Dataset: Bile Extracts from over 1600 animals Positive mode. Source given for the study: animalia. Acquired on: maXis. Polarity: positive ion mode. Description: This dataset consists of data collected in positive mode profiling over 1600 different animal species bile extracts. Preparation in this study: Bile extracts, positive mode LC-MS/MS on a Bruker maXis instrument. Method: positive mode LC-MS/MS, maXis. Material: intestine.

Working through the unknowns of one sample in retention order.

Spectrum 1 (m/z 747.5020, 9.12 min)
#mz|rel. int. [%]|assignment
184.074|8|
233.081|13|
251.091|48|C13H15O5+
269.102|47|C13H17O6+
575.355|11|C33H51O8+
609.452|12|
687.475|22|C41H67O8+ (C2H4O2 lost)
744.538|38|
745.537|26|
747.504|100|precursor
Tentative composition C43H71O10+. A better scan would help confirm this.

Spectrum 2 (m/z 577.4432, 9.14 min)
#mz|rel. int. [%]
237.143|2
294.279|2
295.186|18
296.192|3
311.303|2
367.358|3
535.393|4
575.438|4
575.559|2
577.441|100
Tentative composition C35H61O6+.

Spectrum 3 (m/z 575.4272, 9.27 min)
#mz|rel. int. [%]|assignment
222.220|4|
250.248|2|
265.176|4|
351.177|8|C17H28NaO6+
463.300|28|C25H44NaO6+
464.307|13|
573.370|2|
573.449|4|
573.513|3|
575.427|100|precursor
Likely formula C33H60O6 ([M+Na]+, ion C33H60NaO6+). A better scan would help confirm this.
Possible structures for C33H60O6 [M+Na]+ (probability): 22% tris(2-ethylhexyl) cyclohexane-1,2,4-tricarboxylate, CCCCC(CC)COC(=O)C1CCC(C(=O)OCC(CC)CCCC)C(C(=O)OCC(CC)CCCC)C1; 7% tris(2-ethylhexyl) cyclohexane-1,3,5-tricarboxylate, CCCCC(CC)COC(=O)C1CC(C(=O)OCC(CC)CCCC)CC(C(=O)OCC(CC)CCCC)C1; 3% tris(2-ethylhexyl) cyclohexane-1,2,3-tricarboxylate, CCCCC(CC)COC(=O)C1CCCC(C(=O)OCC(CC)CCCC)C1C(=O)OCC(CC)CCCC; 68% something else

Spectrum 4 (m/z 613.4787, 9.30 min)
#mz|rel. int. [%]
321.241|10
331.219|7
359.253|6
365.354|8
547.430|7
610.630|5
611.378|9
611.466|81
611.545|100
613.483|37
Tentative composition C39H65O5+. A better scan would help confirm this.

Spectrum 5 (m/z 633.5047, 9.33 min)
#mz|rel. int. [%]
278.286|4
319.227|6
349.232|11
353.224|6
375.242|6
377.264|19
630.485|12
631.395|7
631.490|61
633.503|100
Tentative composition C39H69O6+. A better scan would help confirm this.

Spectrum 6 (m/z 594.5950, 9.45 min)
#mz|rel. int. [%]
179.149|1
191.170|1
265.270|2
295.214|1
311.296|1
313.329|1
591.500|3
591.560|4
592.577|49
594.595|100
Tentative formulas, best first: C42H76N+, score 0.16.

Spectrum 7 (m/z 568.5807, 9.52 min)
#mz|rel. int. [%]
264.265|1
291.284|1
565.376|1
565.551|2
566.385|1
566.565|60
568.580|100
Likely inorganic or metal-containing ion. A better scan would help confirm this.

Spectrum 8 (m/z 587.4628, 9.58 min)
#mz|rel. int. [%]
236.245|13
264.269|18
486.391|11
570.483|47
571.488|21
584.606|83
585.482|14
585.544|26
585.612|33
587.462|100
Tentative composition C35H64NaO5+. A better scan would help confirm this.

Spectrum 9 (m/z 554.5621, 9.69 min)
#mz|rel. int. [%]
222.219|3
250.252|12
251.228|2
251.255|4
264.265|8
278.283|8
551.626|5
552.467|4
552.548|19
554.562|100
Tentative formulas, best first: C39H72N+, score 0.54. Under C39H72N+: assigned ions: 278.283 C19H36N+, 264.265 C18H34N+, 250.252 C17H32N+, 222.219 C15H28N+.

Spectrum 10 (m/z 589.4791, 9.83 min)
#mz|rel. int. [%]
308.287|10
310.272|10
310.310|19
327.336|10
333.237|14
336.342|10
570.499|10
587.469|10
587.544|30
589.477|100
Ion formula C35H66NaO5+; adduct and structure open. A better scan would help confirm this.

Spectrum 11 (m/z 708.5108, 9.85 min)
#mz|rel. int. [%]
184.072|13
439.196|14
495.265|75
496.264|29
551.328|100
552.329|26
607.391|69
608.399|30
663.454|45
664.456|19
Neutral losses: C2H7N to 663.454. Tentative formulas, best first: C37H75NO9P+, score 0.34.

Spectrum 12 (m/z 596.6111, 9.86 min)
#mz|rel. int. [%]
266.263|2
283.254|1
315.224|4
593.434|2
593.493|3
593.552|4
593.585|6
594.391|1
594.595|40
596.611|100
Tentative formulas, best first: C42H78N+, score 0.14.

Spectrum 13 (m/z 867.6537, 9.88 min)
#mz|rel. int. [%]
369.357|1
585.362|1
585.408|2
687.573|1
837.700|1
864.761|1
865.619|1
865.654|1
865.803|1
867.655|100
Tentative composition C49H92N2O8P+. A better scan would help confirm this.

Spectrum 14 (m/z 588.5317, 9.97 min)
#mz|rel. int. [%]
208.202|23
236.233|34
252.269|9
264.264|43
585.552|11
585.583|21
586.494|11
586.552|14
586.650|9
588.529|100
Tentative composition C38H70NO3+. Some main peaks are unassigned, so the spectrum may be mixed.

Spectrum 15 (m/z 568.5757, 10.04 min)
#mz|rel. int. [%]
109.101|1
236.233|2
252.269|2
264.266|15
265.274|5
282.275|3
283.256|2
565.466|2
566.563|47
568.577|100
Likely inorganic or metal-containing ion. A better scan would help confirm this.

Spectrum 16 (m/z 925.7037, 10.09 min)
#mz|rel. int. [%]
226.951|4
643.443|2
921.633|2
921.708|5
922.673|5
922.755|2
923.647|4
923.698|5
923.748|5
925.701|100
Tentative composition C52H98N2O9P+. A better scan would help confirm this.

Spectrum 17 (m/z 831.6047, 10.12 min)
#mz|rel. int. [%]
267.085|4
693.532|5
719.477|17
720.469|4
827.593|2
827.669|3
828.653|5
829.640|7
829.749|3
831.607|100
Ion formula C48H88KO8+; adduct and structure open. Another ion of the same compound would help confirm this.

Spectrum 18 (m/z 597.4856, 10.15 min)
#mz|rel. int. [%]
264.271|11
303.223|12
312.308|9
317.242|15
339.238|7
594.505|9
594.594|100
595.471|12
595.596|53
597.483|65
Tentative composition C37H66NaO4+. A better scan would help confirm this.

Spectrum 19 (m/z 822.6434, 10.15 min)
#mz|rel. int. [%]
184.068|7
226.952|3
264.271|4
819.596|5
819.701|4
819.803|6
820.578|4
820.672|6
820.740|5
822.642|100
Tentative composition C46H89NNaO9+. A better scan would help confirm this.

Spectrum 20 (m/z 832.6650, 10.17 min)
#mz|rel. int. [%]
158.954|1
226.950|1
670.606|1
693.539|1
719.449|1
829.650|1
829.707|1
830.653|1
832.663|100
Tentative composition C48H91NNaO8+. Another ion of the same compound would help confirm this.

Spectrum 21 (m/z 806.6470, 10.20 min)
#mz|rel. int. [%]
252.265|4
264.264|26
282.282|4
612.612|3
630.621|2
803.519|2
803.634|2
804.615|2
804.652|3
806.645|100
Tentative composition C48H88NO8+.

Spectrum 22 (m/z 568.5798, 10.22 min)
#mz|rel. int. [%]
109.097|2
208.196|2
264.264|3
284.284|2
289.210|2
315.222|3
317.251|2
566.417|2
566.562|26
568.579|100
Likely inorganic or metal-containing ion. A better scan would help confirm this.

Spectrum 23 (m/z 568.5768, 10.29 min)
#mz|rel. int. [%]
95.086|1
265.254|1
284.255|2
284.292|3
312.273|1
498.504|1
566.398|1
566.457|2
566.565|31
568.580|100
Likely inorganic or metal-containing ion.

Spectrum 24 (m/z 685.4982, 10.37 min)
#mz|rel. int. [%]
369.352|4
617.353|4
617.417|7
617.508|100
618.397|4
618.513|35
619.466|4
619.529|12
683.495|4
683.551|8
Likely siloxane background ion. A better scan would help confirm this.

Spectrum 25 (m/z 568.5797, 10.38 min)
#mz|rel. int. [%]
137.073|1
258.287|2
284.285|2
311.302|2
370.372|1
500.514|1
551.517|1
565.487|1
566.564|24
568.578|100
Likely inorganic or metal-containing ion. A better scan would help confirm this.

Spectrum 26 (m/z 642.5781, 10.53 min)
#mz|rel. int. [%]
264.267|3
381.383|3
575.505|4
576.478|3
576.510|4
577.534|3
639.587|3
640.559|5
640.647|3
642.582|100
Tentative composition C42H76NO3+. A better scan would help confirm this.

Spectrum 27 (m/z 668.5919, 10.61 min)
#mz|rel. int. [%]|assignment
252.265|4|
264.265|32|C18H34N+
265.264|14|
282.275|10|C18H36NO+
311.289|4|
601.521|6|
602.581|5|C40H76NO2+ (C4H2O lost)
665.535|4|
666.561|5|
668.594|100|precursor
Probably Cer 44:6;O2, C44H77NO3, as [M+H]+.

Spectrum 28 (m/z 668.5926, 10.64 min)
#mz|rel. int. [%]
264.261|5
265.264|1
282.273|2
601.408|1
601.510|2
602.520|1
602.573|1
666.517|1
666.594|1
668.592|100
Tentative composition C44H78NO3+.

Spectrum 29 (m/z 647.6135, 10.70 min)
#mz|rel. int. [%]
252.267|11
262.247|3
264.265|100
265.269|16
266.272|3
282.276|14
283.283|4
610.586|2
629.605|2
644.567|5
Lipid Cer 42:3;O2 (C42H79NO3, [M+H]+); chains and positions are not fixed. What was isolated is the M+1 isotope of that ion.

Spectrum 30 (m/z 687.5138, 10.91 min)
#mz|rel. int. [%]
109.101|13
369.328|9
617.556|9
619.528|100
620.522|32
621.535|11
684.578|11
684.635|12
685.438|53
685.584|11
Likely inorganic or metal-containing ion. A better scan would help confirm this.

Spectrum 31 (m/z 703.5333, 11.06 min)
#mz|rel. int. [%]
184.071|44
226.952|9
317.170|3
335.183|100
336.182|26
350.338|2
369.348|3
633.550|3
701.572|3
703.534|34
Tentative formulas, best first: C38H76N2O7P+, score 0.11.

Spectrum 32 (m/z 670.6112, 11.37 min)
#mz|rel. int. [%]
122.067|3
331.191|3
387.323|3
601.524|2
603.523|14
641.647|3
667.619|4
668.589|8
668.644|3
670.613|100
Tentative composition C44H80NO3+. A better scan would help confirm this.

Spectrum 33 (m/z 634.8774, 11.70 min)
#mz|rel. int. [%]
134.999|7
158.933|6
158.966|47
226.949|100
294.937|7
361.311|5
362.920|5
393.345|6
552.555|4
Likely inorganic or metal-containing ion.

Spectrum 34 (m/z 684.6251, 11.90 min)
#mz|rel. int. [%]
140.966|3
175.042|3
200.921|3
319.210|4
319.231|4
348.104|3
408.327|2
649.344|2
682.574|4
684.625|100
Tentative composition C45H82NO3+. Another ion of the same compound would help confirm this.
